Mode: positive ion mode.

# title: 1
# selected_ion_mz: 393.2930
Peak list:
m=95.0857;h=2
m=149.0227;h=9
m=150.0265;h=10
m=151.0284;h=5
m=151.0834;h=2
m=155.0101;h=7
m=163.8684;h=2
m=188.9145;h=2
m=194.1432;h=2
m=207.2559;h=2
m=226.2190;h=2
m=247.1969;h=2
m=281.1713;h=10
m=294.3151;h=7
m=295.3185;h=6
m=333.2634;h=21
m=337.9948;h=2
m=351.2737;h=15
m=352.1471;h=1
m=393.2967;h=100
Neutral losses: H3PO4 to 295.3185. Low-mass fragments fit 95.0857 C7H11+. Formula: undetermined. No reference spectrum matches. It comes off at 1995 s.

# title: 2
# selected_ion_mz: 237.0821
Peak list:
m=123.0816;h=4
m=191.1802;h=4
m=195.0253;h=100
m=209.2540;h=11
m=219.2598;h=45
Reads as calcium adduct ion (CaC8H21O3S+). This scan alone may not settle the call. It comes off at 2105 s.

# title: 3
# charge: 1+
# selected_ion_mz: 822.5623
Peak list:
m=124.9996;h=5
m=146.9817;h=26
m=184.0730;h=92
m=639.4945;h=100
A weak lead: PC 38:6;O, C46H80NO9P, [M+H]+. This spectrum alone may not be enough to confirm it. It comes off at 2218 s.
Peak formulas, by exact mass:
124.9996: C2H6O4P+
184.0730: C5H15NO4P+

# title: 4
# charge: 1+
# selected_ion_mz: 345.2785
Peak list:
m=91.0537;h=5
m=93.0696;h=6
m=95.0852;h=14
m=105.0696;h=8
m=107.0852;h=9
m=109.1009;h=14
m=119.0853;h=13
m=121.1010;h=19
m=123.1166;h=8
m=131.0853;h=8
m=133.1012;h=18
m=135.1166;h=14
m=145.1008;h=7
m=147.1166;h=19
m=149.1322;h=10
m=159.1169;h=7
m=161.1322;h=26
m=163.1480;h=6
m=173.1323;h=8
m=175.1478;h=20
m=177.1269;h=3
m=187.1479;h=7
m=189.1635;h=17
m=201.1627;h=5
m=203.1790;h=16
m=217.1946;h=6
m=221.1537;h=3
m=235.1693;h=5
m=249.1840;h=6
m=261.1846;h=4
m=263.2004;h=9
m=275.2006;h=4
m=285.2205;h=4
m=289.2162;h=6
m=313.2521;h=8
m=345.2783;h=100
A weak lead: FA 22:4;O methyl ester, C23H38O3, [M+H-H2O]+. It comes off at 2012 s.
Peak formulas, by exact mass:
91.0537: C7H7+
93.0696: C7H9+
95.0852: C7H11+
105.0696: C8H9+
107.0852: C8H11+
109.1009: C8H13+
119.0853: C9H11+
121.1010: C9H13+
123.1166: C9H15+
131.0853: C10H11+
133.1012: C10H13+
135.1166: C10H15+
145.1008: C11H13+
147.1166: C11H15+
149.1322: C11H17+
159.1169: C12H15+
161.1322: C12H17+
163.1480: C12H19+
173.1323: C13H17+
175.1478: C13H19+
177.1269: C12H17O+
187.1479: C14H19+
189.1635: C14H21+
201.1627: C15H21+
203.1790: C15H23+
217.1946: C16H25+
221.1537: C14H21O2+
235.1693: C15H23O2+
249.1840: C16H25O2+
261.1846: C17H25O2+
263.2004: C17H27O2+
275.2006: C18H27O2+
285.2205: C20H29O+
289.2162: C19H29O2+
313.2521: C22H33O+
345.2783: C23H37O2+ precursor

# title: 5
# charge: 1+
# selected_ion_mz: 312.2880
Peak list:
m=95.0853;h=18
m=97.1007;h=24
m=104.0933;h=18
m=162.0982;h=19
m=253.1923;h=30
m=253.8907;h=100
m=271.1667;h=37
Low-mass fragments fit 97.1007 C7H13+, 95.0853 C7H11+. Formula: undetermined. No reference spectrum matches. It comes off at 2003 s.

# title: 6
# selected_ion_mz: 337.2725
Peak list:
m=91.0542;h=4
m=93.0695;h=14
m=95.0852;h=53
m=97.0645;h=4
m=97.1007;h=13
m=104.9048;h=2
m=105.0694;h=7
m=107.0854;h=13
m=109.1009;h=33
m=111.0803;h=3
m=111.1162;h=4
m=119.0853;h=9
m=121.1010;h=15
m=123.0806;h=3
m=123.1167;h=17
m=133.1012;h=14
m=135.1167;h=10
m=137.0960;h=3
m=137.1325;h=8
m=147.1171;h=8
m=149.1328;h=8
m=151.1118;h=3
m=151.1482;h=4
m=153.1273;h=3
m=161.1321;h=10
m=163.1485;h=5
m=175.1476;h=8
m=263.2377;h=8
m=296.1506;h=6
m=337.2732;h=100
Likely the lipid MG 18:2 (C21H38O4, [M+H-H2O]+). It comes off at 2068 s.
Peak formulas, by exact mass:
91.0542: C7H7+
93.0695: C7H9+
95.0852: C7H11+
97.0645: C6H9O+
97.1007: C7H13+
105.0694: C8H9+
107.0854: C8H11+
109.1009: C8H13+
111.0803: C7H11O+
111.1162: C8H15+
119.0853: C9H11+
121.1010: C9H13+
123.0806: C8H11O+
123.1167: C9H15+
133.1012: C10H13+
135.1167: C10H15+
137.0960: C9H13O+
137.1325: C10H17+
147.1171: C11H15+
149.1328: C11H17+
151.1118: C10H15O+
151.1482: C11H19+
153.1273: C10H17O+
161.1321: C12H17+
163.1485: C12H19+
175.1476: C13H19+
263.2377: C18H31O+
337.2732: C21H37O3+ precursor

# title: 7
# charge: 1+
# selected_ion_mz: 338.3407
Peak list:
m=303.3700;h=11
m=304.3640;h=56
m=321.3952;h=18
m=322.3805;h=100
Best ion formula, uncertain: C22H44NO+. This scan alone may not settle the call. Much of the strong signal is not assigned to this ion. It comes off at 2223 s.

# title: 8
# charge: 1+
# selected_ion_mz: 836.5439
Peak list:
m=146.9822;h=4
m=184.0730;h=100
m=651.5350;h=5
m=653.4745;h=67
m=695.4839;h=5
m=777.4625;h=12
Tentatively CCCc1oc(CCCCCCCCC(=O)OCC(COP(=O)([O-])OCC[N+](C)(C)C)OC(=O)CCCC=CCC=CCC=CCC=CCCCCCO)c(C)c1C or a related isomer (C46H78NO10P, [M+H]+). Likely class: Glycerophospholipids. It comes off at 2032 s.
Peak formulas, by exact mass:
184.0730: C5H15NO4P+

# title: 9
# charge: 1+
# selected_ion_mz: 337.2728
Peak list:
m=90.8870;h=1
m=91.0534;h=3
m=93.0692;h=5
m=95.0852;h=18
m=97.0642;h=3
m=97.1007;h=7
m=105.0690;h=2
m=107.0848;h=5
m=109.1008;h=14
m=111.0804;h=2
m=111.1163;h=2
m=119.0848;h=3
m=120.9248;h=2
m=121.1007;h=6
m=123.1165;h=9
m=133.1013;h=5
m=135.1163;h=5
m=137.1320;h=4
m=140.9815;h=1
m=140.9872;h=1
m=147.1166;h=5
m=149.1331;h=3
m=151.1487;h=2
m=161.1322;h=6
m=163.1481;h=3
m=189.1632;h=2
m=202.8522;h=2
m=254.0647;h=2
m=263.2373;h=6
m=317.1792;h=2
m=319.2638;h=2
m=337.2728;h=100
Likely the lipid MG 18:2 (C21H38O4, [M+H-H2O]+). It comes off at 1996 s.
Peak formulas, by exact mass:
91.0534: C7H7+
93.0692: C7H9+
95.0852: C7H11+
97.0642: C6H9O+
97.1007: C7H13+
105.0690: C8H9+
107.0848: C8H11+
109.1008: C8H13+
111.0804: C7H11O+
111.1163: C8H15+
119.0848: C9H11+
121.1007: C9H13+
123.1165: C9H15+
133.1013: C10H13+
135.1163: C10H15+
137.1320: C10H17+
147.1166: C11H15+
149.1331: C11H17+
151.1487: C11H19+
161.1322: C12H17+
163.1481: C12H19+
189.1632: C14H21+
263.2373: C18H31O+
319.2638: C21H35O2+
337.2728: C21H37O3+ precursor

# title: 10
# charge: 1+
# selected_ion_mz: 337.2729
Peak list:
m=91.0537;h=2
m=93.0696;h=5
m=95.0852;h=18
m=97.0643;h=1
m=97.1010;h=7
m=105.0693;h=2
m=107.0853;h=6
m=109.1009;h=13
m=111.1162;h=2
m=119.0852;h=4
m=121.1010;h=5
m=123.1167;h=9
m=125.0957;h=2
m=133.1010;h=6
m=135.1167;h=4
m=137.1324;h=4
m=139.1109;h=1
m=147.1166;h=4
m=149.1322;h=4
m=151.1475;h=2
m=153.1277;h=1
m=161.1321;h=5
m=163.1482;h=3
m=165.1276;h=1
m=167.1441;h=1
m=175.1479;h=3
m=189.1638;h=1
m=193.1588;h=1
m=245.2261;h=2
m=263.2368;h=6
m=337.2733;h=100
Likely the lipid MG 18:2 (C21H38O4, [M+H-H2O]+). It comes off at 2126 s.
Peak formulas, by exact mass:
91.0537: C7H7+
93.0696: C7H9+
95.0852: C7H11+
97.0643: C6H9O+
97.1010: C7H13+
105.0693: C8H9+
107.0853: C8H11+
109.1009: C8H13+
111.1162: C8H15+
119.0852: C9H11+
121.1010: C9H13+
123.1167: C9H15+
125.0957: C8H13O+
133.1010: C10H13+
135.1167: C10H15+
137.1324: C10H17+
139.1109: C9H15O+
147.1166: C11H15+
149.1322: C11H17+
151.1475: C11H19+
153.1277: C10H17O+
161.1321: C12H17+
163.1482: C12H19+
165.1276: C11H17O+
175.1479: C13H19+
189.1638: C14H21+
193.1588: C13H21O+
245.2261: C18H29+
263.2368: C18H31O+
337.2733: C21H37O3+ precursor

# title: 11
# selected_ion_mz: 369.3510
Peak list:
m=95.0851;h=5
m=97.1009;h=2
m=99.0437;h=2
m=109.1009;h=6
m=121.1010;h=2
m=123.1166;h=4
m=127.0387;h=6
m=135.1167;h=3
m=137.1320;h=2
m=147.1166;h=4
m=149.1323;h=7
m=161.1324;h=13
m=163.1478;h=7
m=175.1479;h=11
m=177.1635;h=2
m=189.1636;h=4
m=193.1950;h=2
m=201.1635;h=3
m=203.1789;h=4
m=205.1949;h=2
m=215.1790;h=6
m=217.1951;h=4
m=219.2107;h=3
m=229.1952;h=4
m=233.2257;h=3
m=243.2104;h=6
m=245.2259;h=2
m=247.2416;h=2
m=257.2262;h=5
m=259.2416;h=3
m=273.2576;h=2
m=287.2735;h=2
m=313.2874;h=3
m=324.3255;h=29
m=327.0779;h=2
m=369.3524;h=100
The ion is C27H45+. Likely class: Steroids and steroid derivatives. It comes off at 2084 s.
Peak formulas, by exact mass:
95.0851: C7H11+
97.1009: C7H13+
109.1009: C8H13+
121.1010: C9H13+
123.1166: C9H15+
135.1167: C10H15+
137.1320: C10H17+
147.1166: C11H15+
149.1323: C11H17+
161.1324: C12H17+
163.1478: C12H19+
175.1479: C13H19+
177.1635: C13H21+
189.1636: C14H21+
193.1950: C14H25+
201.1635: C15H21+
203.1789: C15H23+
205.1949: C15H25+
215.1790: C16H23+
217.1951: C16H25+
219.2107: C16H27+
229.1952: C17H25+
233.2257: C17H29+
243.2104: C18H27+
245.2259: C18H29+
247.2416: C18H31+
257.2262: C19H29+
259.2416: C19H31+
273.2576: C20H33+
287.2735: C21H35+
313.2874: C23H37+
369.3524: C27H45+ precursor

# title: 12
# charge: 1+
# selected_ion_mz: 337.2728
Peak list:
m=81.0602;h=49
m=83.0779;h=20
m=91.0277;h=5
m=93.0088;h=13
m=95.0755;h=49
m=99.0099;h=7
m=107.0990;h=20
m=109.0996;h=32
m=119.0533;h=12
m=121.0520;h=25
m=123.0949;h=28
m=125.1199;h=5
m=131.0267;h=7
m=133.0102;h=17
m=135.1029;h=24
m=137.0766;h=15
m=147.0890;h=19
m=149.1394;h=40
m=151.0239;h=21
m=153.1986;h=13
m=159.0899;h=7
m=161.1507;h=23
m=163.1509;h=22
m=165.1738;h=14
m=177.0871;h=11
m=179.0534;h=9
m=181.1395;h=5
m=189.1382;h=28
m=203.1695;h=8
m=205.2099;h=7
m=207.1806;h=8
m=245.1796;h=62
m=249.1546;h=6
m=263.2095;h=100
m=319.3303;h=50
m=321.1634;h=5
Best ion formula, uncertain: C21H37O3+. Much of the strong signal is not assigned to this ion. It comes off at 2191 s.

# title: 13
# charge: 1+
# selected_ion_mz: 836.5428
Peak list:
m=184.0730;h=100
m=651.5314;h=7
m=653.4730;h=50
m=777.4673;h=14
Tentatively CCCc1oc(CCCCCCCCC(=O)OCC(COP(=O)([O-])OCC[N+](C)(C)C)OC(=O)CCCC=CCC=CCC=CCC=CCCCCCO)c(C)c1C or a related isomer (C46H78NO10P, [M+H]+). Likely class: Glycerophospholipids. It comes off at 2088 s.
Peak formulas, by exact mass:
184.0730: C5H15NO4P+
777.4673: C43H70O10P+

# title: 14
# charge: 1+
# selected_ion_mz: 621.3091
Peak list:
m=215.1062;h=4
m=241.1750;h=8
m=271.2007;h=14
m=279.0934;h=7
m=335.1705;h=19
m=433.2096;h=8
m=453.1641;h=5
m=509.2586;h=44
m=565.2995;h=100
The ion is C33H51O7P2+. This scan alone may not settle the call. Much of the strong signal is not assigned to this ion. It comes off at 2189 s.

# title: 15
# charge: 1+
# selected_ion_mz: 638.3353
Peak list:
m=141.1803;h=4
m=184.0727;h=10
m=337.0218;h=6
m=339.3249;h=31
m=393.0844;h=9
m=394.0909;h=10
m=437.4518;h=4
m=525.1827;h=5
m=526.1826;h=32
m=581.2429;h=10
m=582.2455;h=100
Best ion formula, uncertain: C33H54NO7P2+. Another ion of the same compound would help confirm this. Much of the strong signal is not assigned to this ion. It comes off at 2195 s.

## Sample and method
Sample origin: Papio anubis
MS platform: LTQ Orbitrap Velos (Thermo Scientific)
Material: fetal cardiac tissue
Project: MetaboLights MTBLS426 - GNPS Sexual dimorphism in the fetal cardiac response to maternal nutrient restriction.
Tags: Papio anubis
